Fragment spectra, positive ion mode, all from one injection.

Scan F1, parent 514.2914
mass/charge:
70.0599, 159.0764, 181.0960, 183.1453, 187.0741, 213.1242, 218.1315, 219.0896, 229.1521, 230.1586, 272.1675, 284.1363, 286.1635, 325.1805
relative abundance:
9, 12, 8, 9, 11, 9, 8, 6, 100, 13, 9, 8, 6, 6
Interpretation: Best ion formula, uncertain: C23H40N5O8+. A better scan would help confirm this. Confidence 0.59. RT 150 s.
Annotated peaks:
  272.1675 C17H22NO2+
  230.1586 C9H20N5O2+
  229.1521 C11H21N2O3+
  213.1242 C10H17N2O3+
  187.0741 C12H11O2+
  181.0960 C9H13N2O2+
  159.0764 C6H11N2O3+

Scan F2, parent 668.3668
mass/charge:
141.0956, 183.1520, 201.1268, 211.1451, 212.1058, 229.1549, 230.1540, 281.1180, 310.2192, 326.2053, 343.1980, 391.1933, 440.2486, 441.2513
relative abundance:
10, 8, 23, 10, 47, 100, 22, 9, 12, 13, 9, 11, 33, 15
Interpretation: Likely formula C30H49N7O10 ([M+H]+, ion C30H50N7O10+). A better scan would help confirm this. Confidence 0.72. RT 158 s.
Annotated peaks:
  230.1540 C15H20NO+
  229.1549 C11H21N2O3+
  212.1058 C14H14NO+
  211.1451 C11H19N2O2+
  201.1268 C14H17O+

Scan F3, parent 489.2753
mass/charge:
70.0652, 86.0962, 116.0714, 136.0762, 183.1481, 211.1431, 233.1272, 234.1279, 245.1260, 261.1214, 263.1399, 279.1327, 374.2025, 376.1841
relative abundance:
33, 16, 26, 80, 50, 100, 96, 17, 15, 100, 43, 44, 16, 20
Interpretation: Tentatively CC(C)CC(N)C(=O)N1CCCC1C(=O)NC(Cc1ccc(O)cc1)C(=O)N1CCCC1C(=O)O or a related isomer (C25H36N4O6, [M+H]+). Class: Polypeptides. A better scan would help confirm this. Confidence 0.52. RT 152 s.
Annotated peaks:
  376.1841 C19H26N3O5+
  233.1272 C13H17N2O2+
  211.1431 C11H19N2O2+
  183.1481 C10H19N2O+
  136.0762 C8H10NO+
  116.0714 C5H10NO2+
  86.0962 C5H12N+
  70.0652 C4H8N+
Ranked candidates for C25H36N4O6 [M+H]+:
  CC(C)CC(N)C(=O)N1CCCC1C(=O)NC(Cc1ccc(O)cc1)C(=O)N1CCCC1C(=O)O: 0.27
  CCC(C)C(N)C(=O)N1CCCC1C(=O)NC(Cc1ccc(O)cc1)C(=O)N1CCCC1C(=O)O (in silico): 0.04
  something else: 0.69

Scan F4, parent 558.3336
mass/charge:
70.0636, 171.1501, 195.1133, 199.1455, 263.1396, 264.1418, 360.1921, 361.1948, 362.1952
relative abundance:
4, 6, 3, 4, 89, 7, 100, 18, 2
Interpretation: [M+H]+ of C29H43N5O6; probably CC(C)C(N)C(=O)NC(C(=O)N1CCCC1C(=O)N1CCCC1C(=O)NC(Cc1ccccc1)C(=O)O)C(C)C or a near isomer. Class: Polypeptides. Confidence 0.79. RT 164 s.
Annotated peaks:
  360.1921 C19H26N3O4+
  263.1396 C14H19N2O3+
  199.1455 C10H19N2O2+
  171.1501 C9H19N2O+
Ranked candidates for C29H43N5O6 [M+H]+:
  CC(C)C(N)C(=O)NC(C(=O)N1CCCC1C(=O)N1CCCC1C(=O)NC(Cc1ccccc1)C(=O)O)C(C)C: 0.79
  something else: 0.21

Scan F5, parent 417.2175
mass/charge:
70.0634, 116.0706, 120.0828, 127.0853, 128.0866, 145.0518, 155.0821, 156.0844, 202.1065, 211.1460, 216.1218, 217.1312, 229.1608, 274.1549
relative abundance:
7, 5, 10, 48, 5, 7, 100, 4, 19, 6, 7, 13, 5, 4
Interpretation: Likely formula C21H28N4O5 ([M+H]+, ion C21H29N4O5+). Class: Polypeptides. A better scan would help confirm this. Confidence 0.86. RT 148 s.
Annotated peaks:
  274.1549 C15H20N3O2+
  229.1608 C16H21O+
  216.1218 C10H18NO4+
  202.1065 C9H16NO4+
  155.0821 C7H11N2O2+
  145.0518 C7H5N4+
  127.0853 C6H11N2O+
  116.0706 C5H10NO2+
  70.0634 C4H8N+
Ranked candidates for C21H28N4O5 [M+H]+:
  NCC(=O)N1CCCC1C(=O)NC(Cc1ccccc1)C(=O)N1CCCC1C(=O)O (in silico): 0.12
  something else: 0.88

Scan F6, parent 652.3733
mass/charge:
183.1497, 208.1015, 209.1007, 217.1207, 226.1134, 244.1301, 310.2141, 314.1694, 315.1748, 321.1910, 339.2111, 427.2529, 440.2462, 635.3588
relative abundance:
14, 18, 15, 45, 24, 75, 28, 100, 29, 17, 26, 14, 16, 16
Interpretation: Likely formula C30H49N7O9 ([M+H]+, ion C30H50N7O9+). A better scan would help confirm this. Confidence 0.84. RT 146 s.
Annotated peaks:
  226.1134 C5H16N5O5+
  208.1015 C5H14N5O4+
  183.1497 C10H19N2O+
Ranked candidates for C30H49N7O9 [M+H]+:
  CC(C)CC(NC(=O)C1CCCN1C(=O)C(N)CCC(N)=O)C(=O)N1CCCC1C(=O)N1CCCC1C(=O)NC(C(=O)O)C(C)O (in silico): 0.13
  something else: 0.87

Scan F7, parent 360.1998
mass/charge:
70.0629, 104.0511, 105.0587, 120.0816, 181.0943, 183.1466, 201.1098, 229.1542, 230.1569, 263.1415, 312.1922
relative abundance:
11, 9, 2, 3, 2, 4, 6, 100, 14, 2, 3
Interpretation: Best ion formula, uncertain: C16H30N3O4S+. A better scan would help confirm this. Confidence 0.51. RT 143 s.
Annotated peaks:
  229.1542 C11H21N2O3+
Ranked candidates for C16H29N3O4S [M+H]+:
  Met-Pro-Ile, CCC(C)C(NC(=O)C1CCCN1C(=O)C(N)CCSC)C(=O)O: 0.17
  Met-Pro-Leu, CSCCC(N)C(=O)N1CCCC1C(=O)NC(CC(C)C)C(=O)O: 0.05
  something else: 0.78

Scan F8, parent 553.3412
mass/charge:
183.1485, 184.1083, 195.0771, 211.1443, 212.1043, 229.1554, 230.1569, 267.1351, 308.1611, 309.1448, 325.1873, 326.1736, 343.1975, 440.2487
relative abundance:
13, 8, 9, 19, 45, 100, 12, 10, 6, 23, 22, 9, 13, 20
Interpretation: Best ion formula, uncertain: C26H45N6O7+. A better scan would help confirm this. Confidence 0.74. RT 151 s.
Annotated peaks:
  440.2487 C20H34N5O6+
  326.1736 C15H24N3O5+
  325.1873 C15H25N4O4+
  309.1448 C15H21N2O5+
  308.1611 C15H22N3O4+
  229.1554 C11H21N2O3+
  211.1443 C11H19N2O2+
  195.0771 C9H11N2O3+
  184.1083 C8H14N3O2+
  183.1485 C10H19N2O+

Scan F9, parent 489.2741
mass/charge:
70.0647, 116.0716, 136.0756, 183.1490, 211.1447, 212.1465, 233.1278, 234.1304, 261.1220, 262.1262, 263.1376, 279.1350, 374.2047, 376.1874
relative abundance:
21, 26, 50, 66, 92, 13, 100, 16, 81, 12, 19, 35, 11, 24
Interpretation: Best ion formula, uncertain: C25H37N4O6+. A better scan would help confirm this. Confidence 0.54. RT 150 s.
Annotated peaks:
  374.2047 C20H28N3O4+
  233.1278 C13H17N2O2+
  211.1447 C11H19N2O2+
  183.1490 C10H19N2O+
  136.0756 C8H10NO+
  116.0716 C5H10NO2+
  70.0647 C4H8N+
Ranked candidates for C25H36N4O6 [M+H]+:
  CC(C)CC(N)C(=O)N1CCCC1C(=O)NC(Cc1ccc(O)cc1)C(=O)N1CCCC1C(=O)O: 0.15
  something else: 0.85

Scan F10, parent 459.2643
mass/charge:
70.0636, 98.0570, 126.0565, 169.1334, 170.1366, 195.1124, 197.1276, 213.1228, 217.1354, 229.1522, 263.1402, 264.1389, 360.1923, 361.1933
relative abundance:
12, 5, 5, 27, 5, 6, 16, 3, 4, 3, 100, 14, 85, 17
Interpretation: Best ion formula, uncertain: C24H35N4O5+. A better scan would help confirm this. Confidence 0.72. RT 154 s.
Annotated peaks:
  360.1923 C19H26N3O4+
  264.1389 C18H18NO+
  197.1276 C10H17N2O2+
  195.1124 C10H15N2O2+
  169.1334 C9H17N2O+
  126.0565 C6H8NO2+
  70.0636 C4H8N+
Ranked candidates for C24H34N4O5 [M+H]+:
  CC(C)C(N)C(=O)N1CCCC1C(=O)N1CCCC1C(=O)NC(Cc1ccccc1)C(=O)O (in silico): 0.09
  CC(C)C(N)C(=O)N1CCCC1C(=O)NC(Cc1ccccc1)C(=O)N1CCCC1C(=O)O (in silico): 0.03
  something else: 0.88

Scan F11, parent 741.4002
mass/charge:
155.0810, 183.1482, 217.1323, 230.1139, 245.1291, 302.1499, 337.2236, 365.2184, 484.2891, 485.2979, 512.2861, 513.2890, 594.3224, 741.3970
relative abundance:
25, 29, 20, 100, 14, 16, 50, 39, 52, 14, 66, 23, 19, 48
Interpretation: Tentatively CCC(C)C(NC(=O)C1CCCN1C(=O)CNC(=O)C1CCCN1C(=O)C(N)Cc1ccccc1)C(=O)N1CCCC1C(=O)NC(CC(N)=O)C(=O)O or a related isomer (C36H52N8O9, [M+H]+). Confidence 0.65. RT 164 s.
Annotated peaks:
  741.3970 precursor
  302.1499 C16H20N3O3+
  217.1323 C13H17N2O+
  183.1482 C10H19N2O+
  155.0810 C7H11N2O2+
Ranked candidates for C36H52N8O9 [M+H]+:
  CCC(C)C(NC(=O)C1CCCN1C(=O)CNC(=O)C1CCCN1C(=O)C(N)Cc1ccccc1)C(=O)N1CCCC1C(=O)NC(CC(N)=O)C(=O)O: 0.65
  CC(C)CC(NC(=O)C1CCCN1C(=O)CNC(=O)C1CCCN1C(=O)C(N)Cc1ccccc1)C(=O)N1CCCC1C(=O)NC(CC(N)=O)C(=O)O (in silico): 0.03
  something else: 0.32

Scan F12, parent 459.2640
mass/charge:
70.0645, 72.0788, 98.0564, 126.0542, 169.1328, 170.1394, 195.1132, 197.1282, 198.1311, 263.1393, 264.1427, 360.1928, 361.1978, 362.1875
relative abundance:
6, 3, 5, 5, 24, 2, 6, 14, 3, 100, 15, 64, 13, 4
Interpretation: Best ion formula, uncertain: C24H35N4O5+. A better scan would help confirm this. Confidence 0.77. RT 156 s.
Annotated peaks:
  362.1875 C22H24N3O2+
  360.1928 C19H26N3O4+
  263.1393 C14H19N2O3+
  197.1282 C10H17N2O2+
  195.1132 C10H15N2O2+
  169.1328 C9H17N2O+
  126.0542 C6H8NO2+
  70.0645 C4H8N+
Ranked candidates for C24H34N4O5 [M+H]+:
  CC(C)C(N)C(=O)N1CCCC1C(=O)N1CCCC1C(=O)NC(Cc1ccccc1)C(=O)O (in silico): 0.08
  CC(C)C(NC(=O)C1CCCN1)C(=O)N1CCCC1C(=O)NC(Cc1ccccc1)C(=O)O (in silico): 0.04
  CC(C)C(N)C(=O)N1CCCC1C(=O)NC(Cc1ccccc1)C(=O)N1CCCC1C(=O)O (in silico): 0.03
  something else: 0.85

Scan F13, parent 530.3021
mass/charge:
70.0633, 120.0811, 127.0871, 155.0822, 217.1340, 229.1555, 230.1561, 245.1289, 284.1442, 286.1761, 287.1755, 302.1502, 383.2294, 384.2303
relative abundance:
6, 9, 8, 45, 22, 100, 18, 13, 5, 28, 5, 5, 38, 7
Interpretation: Tentatively CCC(C)C(NC(=O)C1CCCN1C(=O)CNC(=O)C1CCCN1C(=O)C(N)Cc1ccccc1)C(=O)O or a related isomer (C27H39N5O6, [M+H]+). Class: Polypeptides. Confidence 0.52. RT 162 s.
Annotated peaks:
  302.1502 C16H20N3O3+
  287.1755 C17H23N2O2+
  286.1761 C13H24N3O4+
  284.1442 C21H18N+
  245.1289 C14H17N2O2+
  229.1555 C11H21N2O3+
  217.1340 C13H17N2O+
  155.0822 C7H11N2O2+
  127.0871 C6H11N2O+
  120.0811 C8H10N+
  70.0633 C4H8N+
Ranked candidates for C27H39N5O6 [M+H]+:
  CCC(C)C(NC(=O)C1CCCN1C(=O)CNC(=O)C1CCCN1C(=O)C(N)Cc1ccccc1)C(=O)O: 0.36
  CC(C)CC(NC(=O)C1CCCN1C(=O)CNC(=O)C1CCCN1C(=O)C(N)Cc1ccccc1)C(=O)O (in silico): 0.08
  CCC(C)C(NC(=O)C1CCCN1C(=O)C(Cc1ccccc1)NC(=O)C1CCCN1C(=O)CN)C(=O)O: 0.04
  something else: 0.52

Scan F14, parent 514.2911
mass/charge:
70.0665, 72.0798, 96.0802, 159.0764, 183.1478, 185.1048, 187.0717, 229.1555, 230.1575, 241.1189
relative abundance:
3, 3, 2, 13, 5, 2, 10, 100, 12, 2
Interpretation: Best ion formula, uncertain: C23H40N5O8+. A better scan would help confirm this. Confidence 0.59. RT 148 s.
Annotated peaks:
  229.1555 C11H21N2O3+
  187.0717 C7H11N2O4+
  159.0764 C6H11N2O3+

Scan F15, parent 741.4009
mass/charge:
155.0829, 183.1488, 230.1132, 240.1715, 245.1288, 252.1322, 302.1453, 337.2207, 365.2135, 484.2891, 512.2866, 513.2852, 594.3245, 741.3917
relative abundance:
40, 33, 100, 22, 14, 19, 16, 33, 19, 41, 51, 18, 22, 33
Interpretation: Tentatively CCC(C)C(NC(=O)C1CCCN1C(=O)CNC(=O)C1CCCN1C(=O)C(N)Cc1ccccc1)C(=O)N1CCCC1C(=O)NC(CC(N)=O)C(=O)O or a related isomer (C36H52N8O9, [M+H]+). Confidence 0.61. RT 160 s.
Annotated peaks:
  741.3917 precursor
  240.1715 C12H22N3O2+
  183.1488 C10H19N2O+
  155.0829 C7H11N2O2+
Ranked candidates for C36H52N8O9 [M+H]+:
  CCC(C)C(NC(=O)C1CCCN1C(=O)CNC(=O)C1CCCN1C(=O)C(N)Cc1ccccc1)C(=O)N1CCCC1C(=O)NC(CC(N)=O)C(=O)O: 0.61
  CC(C)CC(NC(=O)C1CCCN1C(=O)CNC(=O)C1CCCN1C(=O)C(N)Cc1ccccc1)C(=O)N1CCCC1C(=O)NC(CC(N)=O)C(=O)O (in silico): 0.03
  something else: 0.36

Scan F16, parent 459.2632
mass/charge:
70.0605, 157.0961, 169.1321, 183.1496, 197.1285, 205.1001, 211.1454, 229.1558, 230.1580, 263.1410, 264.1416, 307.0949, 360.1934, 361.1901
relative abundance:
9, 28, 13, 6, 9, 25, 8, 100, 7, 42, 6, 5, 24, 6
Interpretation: Best ion formula, uncertain: C24H35N4O5+. A better scan would help confirm this. Confidence 0.75. RT 148 s.
Annotated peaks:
  360.1934 C19H26N3O4+
  229.1558 C11H21N2O3+
  211.1454 C11H19N2O2+
  205.1001 C16H13+
  197.1285 C10H17N2O2+
  183.1496 C10H19N2O+
  169.1321 C9H17N2O+
  157.0961 C7H13N2O2+

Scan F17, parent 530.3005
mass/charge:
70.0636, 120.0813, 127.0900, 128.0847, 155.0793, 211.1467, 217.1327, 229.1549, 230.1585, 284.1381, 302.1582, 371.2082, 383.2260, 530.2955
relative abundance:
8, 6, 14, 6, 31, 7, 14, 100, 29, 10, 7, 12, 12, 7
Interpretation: Tentatively CCC(C)C(NC(=O)C1CCCN1C(=O)CNC(=O)C1CCCN1C(=O)C(N)Cc1ccccc1)C(=O)O or a related isomer (C27H39N5O6, [M+H]+). Class: Polypeptides. Confidence 0.52. RT 157 s.
Annotated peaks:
  530.2955 precursor
  229.1549 C11H21N2O3+
  217.1327 C13H17N2O+
  211.1467 C16H19+
  120.0813 C8H10N+
  70.0636 C4H8N+
Ranked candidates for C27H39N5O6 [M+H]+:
  CCC(C)C(NC(=O)C1CCCN1C(=O)CNC(=O)C1CCCN1C(=O)C(N)Cc1ccccc1)C(=O)O: 0.36
  CC(C)CC(NC(=O)C1CCCN1C(=O)CNC(=O)C1CCCN1C(=O)C(N)Cc1ccccc1)C(=O)O (in silico): 0.08
  CCC(C)C(NC(=O)C1CCCN1C(=O)C(Cc1ccccc1)NC(=O)C1CCCN1C(=O)CN)C(=O)O: 0.04
  something else: 0.52

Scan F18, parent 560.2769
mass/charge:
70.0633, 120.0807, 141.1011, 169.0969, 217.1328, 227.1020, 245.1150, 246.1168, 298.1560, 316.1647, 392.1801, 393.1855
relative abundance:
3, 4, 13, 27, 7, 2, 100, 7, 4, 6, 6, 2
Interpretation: [M+H]+ of C27H37N5O8; probably CC(N)C(=O)N1CCCC1C(=O)NC(Cc1ccccc1)C(=O)N1CCCC1C(=O)NC(CCC(=O)O)C(=O)O or a near isomer. Class: Polypeptides. Confidence 0.78. RT 143 s.
Annotated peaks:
  217.1328 C13H17N2O+
  169.0969 C8H13N2O2+
  141.1011 C7H13N2O+
  120.0807 C8H10N+
Ranked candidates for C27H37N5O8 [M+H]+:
  CC(N)C(=O)N1CCCC1C(=O)NC(Cc1ccccc1)C(=O)N1CCCC1C(=O)NC(CCC(=O)O)C(=O)O: 0.78
  something else: 0.22

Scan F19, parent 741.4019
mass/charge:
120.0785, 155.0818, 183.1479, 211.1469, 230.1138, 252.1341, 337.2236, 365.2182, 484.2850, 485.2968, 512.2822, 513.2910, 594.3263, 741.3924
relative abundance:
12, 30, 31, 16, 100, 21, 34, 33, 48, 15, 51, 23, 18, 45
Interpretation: Tentatively CCC(C)C(NC(=O)C1CCCN1C(=O)CNC(=O)C1CCCN1C(=O)C(N)Cc1ccccc1)C(=O)N1CCCC1C(=O)NC(CC(N)=O)C(=O)O or a related isomer (C36H52N8O9, [M+H]+). Confidence 0.62. RT 158 s.
Annotated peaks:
  741.3924 precursor
  252.1341 C12H18N3O3+
  211.1469 C16H19+
  155.0818 C7H11N2O2+
Ranked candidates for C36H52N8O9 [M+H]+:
  CCC(C)C(NC(=O)C1CCCN1C(=O)CNC(=O)C1CCCN1C(=O)C(N)Cc1ccccc1)C(=O)N1CCCC1C(=O)NC(CC(N)=O)C(=O)O: 0.62
  CC(C)CC(NC(=O)C1CCCN1C(=O)CNC(=O)C1CCCN1C(=O)C(N)Cc1ccccc1)C(=O)N1CCCC1C(=O)NC(CC(N)=O)C(=O)O (in silico): 0.03
  something else: 0.35

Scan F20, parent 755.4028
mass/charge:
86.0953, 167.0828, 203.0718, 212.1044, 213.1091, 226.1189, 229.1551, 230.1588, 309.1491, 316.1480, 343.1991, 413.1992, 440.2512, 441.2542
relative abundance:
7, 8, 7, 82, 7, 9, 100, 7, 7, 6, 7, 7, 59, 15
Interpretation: Likely formula C33H54N8O12 ([M+H]+, ion C33H55N8O12+). A better scan would help confirm this. Confidence 0.78. RT 158 s.
Annotated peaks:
  229.1551 C11H21N2O3+
  226.1189 C10H16N3O3+
  167.0828 C8H11N2O2+
  86.0953 C5H12N+

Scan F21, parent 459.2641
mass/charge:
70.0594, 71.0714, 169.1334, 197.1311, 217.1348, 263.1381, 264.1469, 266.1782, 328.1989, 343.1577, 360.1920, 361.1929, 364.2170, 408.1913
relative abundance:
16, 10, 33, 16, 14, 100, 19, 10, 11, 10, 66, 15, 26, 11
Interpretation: Likely formula C24H34N4O5 ([M+H]+, ion C24H35N4O5+). A better scan would help confirm this. Confidence 0.72. RT 164 s.
Annotated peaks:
  360.1920 C19H26N3O4+
  263.1381 C14H19N2O3+
  217.1348 C13H17N2O+
  197.1311 C15H17+
  169.1334 C9H17N2O+

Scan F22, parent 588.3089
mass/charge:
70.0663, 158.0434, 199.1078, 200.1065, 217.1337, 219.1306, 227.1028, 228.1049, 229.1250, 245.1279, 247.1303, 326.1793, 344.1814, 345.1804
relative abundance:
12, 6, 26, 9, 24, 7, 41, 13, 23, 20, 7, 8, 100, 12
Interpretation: Likely formula C29H41N5O8 ([M+H]+, ion C29H42N5O8+). A better scan would help confirm this. Confidence 0.80. RT 165 s.
Annotated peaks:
  245.1279 C14H17N2O2+
  229.1250 C15H17O2+
  227.1028 C10H15N2O4+
  217.1337 C13H17N2O+
  200.1065 C13H14NO+
  199.1078 C9H15N2O3+
  70.0663 C4H8N+

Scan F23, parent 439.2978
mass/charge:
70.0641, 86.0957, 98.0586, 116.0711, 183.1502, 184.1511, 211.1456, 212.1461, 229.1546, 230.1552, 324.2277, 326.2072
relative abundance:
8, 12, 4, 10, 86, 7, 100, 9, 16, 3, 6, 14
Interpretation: Best ion formula, uncertain: C22H39N4O5+. A better scan would help confirm this. Confidence 0.57. RT 160 s.
Annotated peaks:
  326.2072 C16H28N3O4+
  324.2277 C17H30N3O3+
  229.1546 C11H21N2O3+
  183.1502 C10H19N2O+
  116.0711 C5H10NO2+
  86.0957 C5H12N+
  70.0641 C4H8N+

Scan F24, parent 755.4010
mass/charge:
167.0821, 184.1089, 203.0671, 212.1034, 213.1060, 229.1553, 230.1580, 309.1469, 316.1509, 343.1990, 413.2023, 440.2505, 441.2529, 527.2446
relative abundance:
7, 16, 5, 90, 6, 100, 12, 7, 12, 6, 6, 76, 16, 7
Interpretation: Likely formula C33H54N8O12 ([M+H]+, ion C33H55N8O12+). Confidence 0.90. RT 156 s.
Annotated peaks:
  229.1553 C11H21N2O3+
  212.1034 C9H14N3O3+
  184.1089 C8H14N3O2+
  167.0821 C8H11N2O2+

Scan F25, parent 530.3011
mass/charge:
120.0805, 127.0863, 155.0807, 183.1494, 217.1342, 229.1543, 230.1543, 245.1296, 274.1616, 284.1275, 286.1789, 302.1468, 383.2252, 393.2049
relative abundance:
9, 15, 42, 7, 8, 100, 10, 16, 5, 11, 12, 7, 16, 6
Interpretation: Tentatively CCC(C)C(NC(=O)C1CCCN1C(=O)CNC(=O)C1CCCN1C(=O)C(N)Cc1ccccc1)C(=O)O or a related isomer (C27H39N5O6, [M+H]+). Class: Polypeptides. Confidence 0.52. RT 158 s.
Annotated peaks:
  284.1275 C17H18NO3+
  230.1543 C15H20NO+
  229.1543 C11H21N2O3+
  217.1342 C13H17N2O+
  183.1494 C10H19N2O+
  155.0807 C7H11N2O2+
  127.0863 C6H11N2O+
  120.0805 C8H10N+
Ranked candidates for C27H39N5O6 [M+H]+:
  CCC(C)C(NC(=O)C1CCCN1C(=O)CNC(=O)C1CCCN1C(=O)C(N)Cc1ccccc1)C(=O)O: 0.36
  CC(C)CC(NC(=O)C1CCCN1C(=O)CNC(=O)C1CCCN1C(=O)C(N)Cc1ccccc1)C(=O)O (in silico): 0.08
  CCC(C)C(NC(=O)C1CCCN1C(=O)C(Cc1ccccc1)NC(=O)C1CCCN1C(=O)CN)C(=O)O: 0.04
  something else: 0.52

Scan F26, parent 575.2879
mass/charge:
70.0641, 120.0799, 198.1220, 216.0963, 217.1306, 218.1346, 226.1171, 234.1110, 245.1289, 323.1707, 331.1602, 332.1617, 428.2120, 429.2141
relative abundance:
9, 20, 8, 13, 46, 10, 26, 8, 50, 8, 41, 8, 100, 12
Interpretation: Tentatively NC(=O)CCC(NC(=O)C1CCCN1C(=O)C1CCCN1C(=O)C(N)Cc1ccccc1)C(=O)NC(CO)C(=O)O or a related isomer (C27H38N6O8, [M+H]+). A better scan would help confirm this. Confidence 0.55. RT 141 s.
Annotated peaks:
  245.1289 C14H17N2O2+
  217.1306 C8H17N4O3+
  120.0799 C8H10N+
  70.0641 C4H8N+
Ranked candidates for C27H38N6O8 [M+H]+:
  NC(=O)CCC(NC(=O)C1CCCN1C(=O)C1CCCN1C(=O)C(N)Cc1ccccc1)C(=O)NC(CO)C(=O)O: 0.55
  something else: 0.45

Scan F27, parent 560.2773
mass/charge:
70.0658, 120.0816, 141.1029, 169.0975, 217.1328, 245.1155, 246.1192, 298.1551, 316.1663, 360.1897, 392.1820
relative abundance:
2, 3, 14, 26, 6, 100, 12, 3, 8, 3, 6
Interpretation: [M+H]+ of C27H37N5O8; probably CC(N)C(=O)N1CCCC1C(=O)NC(Cc1ccccc1)C(=O)N1CCCC1C(=O)NC(CCC(=O)O)C(=O)O or a near isomer. Class: Polypeptides. Confidence 0.77. RT 145 s.
Annotated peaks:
  217.1328 C13H17N2O+
  169.0975 C8H13N2O2+
  141.1029 C7H13N2O+
Ranked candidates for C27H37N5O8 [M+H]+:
  CC(N)C(=O)N1CCCC1C(=O)NC(Cc1ccccc1)C(=O)N1CCCC1C(=O)NC(CCC(=O)O)C(=O)O: 0.77
  something else: 0.23

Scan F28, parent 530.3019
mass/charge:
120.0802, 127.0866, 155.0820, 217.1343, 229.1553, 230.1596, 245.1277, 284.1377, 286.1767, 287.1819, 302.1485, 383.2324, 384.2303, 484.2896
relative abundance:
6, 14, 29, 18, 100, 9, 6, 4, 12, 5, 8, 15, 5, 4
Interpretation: Tentatively CCC(C)C(NC(=O)C1CCCN1C(=O)CNC(=O)C1CCCN1C(=O)C(N)Cc1ccccc1)C(=O)O or a related isomer (C27H39N5O6, [M+H]+). Class: Polypeptides. Confidence 0.52. RT 164 s.
Annotated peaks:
  384.2303 C22H30N3O3+
  245.1277 C14H17N2O2+
  229.1553 C11H21N2O3+
  217.1343 C13H17N2O+
  155.0820 C7H11N2O2+
  127.0866 C6H11N2O+
  120.0802 C8H10N+
Ranked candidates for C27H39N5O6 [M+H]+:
  CCC(C)C(NC(=O)C1CCCN1C(=O)CNC(=O)C1CCCN1C(=O)C(N)Cc1ccccc1)C(=O)O: 0.36
  CC(C)CC(NC(=O)C1CCCN1C(=O)CNC(=O)C1CCCN1C(=O)C(N)Cc1ccccc1)C(=O)O (in silico): 0.08
  CCC(C)C(NC(=O)C1CCCN1C(=O)C(Cc1ccccc1)NC(=O)C1CCCN1C(=O)CN)C(=O)O: 0.04
  something else: 0.52

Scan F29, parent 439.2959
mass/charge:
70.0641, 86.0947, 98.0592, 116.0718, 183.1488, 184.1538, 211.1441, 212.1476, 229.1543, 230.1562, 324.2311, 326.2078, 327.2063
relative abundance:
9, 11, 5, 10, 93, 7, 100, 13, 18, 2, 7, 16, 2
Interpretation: Best ion formula, uncertain: C22H39N4O5+. A better scan would help confirm this. Confidence 0.73. RT 164 s.
Annotated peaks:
  229.1543 C11H21N2O3+
  211.1441 C11H19N2O2+
  183.1488 C10H19N2O+
  116.0718 C5H10NO2+
  98.0592 C5H8NO+
  86.0947 C5H12N+
  70.0641 C4H8N+
Ranked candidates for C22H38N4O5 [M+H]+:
  CCC(C)C(N)C(=O)N1CCCC1C(=O)NC(CC(C)C)C(=O)N1CCCC1C(=O)O (in silico): 0.05
  CC(C)CC(N)C(=O)N1CCCC1C(=O)NC(CC(C)C)C(=O)N1CCCC1C(=O)O (in silico): 0.04
  CCC(C)C(NC(=O)C1CCCN1C(=O)C(N)CC(C)C)C(=O)N1CCCC1C(=O)O (in silico): 0.03
  something else: 0.88

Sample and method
Source: Pseudomonas aeruginosa
Instrument: microTOF LC
Preparation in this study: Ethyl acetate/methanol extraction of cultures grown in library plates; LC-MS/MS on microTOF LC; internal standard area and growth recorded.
Extract: ethyl acetate/methanol
Strain: PA14
Genotype: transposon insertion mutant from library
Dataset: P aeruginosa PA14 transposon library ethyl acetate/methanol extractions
